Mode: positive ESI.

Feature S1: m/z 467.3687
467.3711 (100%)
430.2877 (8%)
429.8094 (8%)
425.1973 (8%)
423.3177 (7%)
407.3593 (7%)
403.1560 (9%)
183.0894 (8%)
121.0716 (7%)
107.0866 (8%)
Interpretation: The ion is C26H52NaO5+. Another ion of the same compound would help confirm this. Observed at 8.1 min.

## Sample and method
Organism: Homo sapiens
Mass spectrometer: maXis
Preparation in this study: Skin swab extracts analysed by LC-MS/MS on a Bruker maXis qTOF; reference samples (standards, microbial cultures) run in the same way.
Sample metadata: material: skin swab
Title: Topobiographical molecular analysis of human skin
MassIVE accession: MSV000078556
